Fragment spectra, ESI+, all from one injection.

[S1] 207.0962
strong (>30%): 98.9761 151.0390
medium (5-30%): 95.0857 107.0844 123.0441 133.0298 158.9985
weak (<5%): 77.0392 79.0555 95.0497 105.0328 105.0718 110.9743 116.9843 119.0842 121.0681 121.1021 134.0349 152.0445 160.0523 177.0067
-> Fragments with one fitting formula: 95.0857 C7H11+. Observed at 4.1 min.

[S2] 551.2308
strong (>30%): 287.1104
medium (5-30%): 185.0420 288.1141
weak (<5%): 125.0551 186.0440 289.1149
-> Tentative composition C22H40NaO14+. Estimated probability 0.70. Observed at 2.9 min.
Peak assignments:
287.1104 = C11H20NaO7+
185.0420 = C6H10NaO5+

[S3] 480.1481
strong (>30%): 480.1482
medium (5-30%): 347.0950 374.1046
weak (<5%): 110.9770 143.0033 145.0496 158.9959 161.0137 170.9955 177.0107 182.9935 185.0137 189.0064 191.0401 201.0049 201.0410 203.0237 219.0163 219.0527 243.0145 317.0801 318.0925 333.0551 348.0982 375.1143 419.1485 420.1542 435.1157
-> [M+Na]+ of C20H27NO11; probably amygdalin, N#CC(OC1OC(COC2OC(CO)C(O)C(O)C2O)C(O)C(O)C1O)c1ccccc1 or a near isomer. Observed at 3.3 min.

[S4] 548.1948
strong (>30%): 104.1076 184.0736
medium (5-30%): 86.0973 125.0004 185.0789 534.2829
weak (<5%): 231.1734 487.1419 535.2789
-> Candidate ion formulas, none certain: C21H35NNaO14+ 0.71. Top candidate: [M+Na]+ of C21H35NO14. Under C21H35NNaO14+: fragments: 487.1419 C19H28NaO13+, 184.0736 C10H11NNaO+, 104.1076 C5H14NO+, 86.0973 C5H12N+. Observed at 5.0 min.

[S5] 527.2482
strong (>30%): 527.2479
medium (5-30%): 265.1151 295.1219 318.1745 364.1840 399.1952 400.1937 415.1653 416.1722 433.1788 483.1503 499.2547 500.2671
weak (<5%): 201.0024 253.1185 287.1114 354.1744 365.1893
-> C25H36N4NaO7+; most likely C25H36N4O7 as [M+Na]+. No structure assigned. This ion alone may not settle the call. Estimated probability 0.82. Observed at 4.4 min.
Peak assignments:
527.2479 = C25H36N4NaO7+ (precursor)
499.2547 = C24H36N4NaO6+
416.1722 = C22H26NO7+
364.1840 = C16H27N3NaO5+
354.1744 = C24H22N2O+•
295.1219 = C7H20N4NaO7+
265.1151 = C8H17N4O6+
253.1185 = C12H17N2O4+

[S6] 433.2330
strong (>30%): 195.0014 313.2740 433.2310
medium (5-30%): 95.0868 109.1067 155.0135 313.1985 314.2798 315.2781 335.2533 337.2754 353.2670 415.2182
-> The ion is C19H39NaO7P+. Observed at 7.5 min.

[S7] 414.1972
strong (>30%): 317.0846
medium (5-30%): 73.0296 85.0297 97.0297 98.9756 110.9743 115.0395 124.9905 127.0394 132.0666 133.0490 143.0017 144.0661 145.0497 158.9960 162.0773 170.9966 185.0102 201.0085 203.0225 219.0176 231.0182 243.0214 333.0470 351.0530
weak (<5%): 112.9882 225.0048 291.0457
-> C16H32NO11+; most likely C16H28O11 as [M+NH4]+. No structure assigned. Some main peaks are unassigned, so the spectrum may be mixed. Observed at 3.3 min.

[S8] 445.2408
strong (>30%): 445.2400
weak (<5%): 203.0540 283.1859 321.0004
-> Tentative composition C20H38NaO9+. Observed at 4.5 min.

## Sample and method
Source given for the study: food metagenome
MS platform: maXis
Run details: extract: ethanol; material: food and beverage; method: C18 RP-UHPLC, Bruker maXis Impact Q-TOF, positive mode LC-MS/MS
Dataset: Global Foodomics dataset 3500
Repository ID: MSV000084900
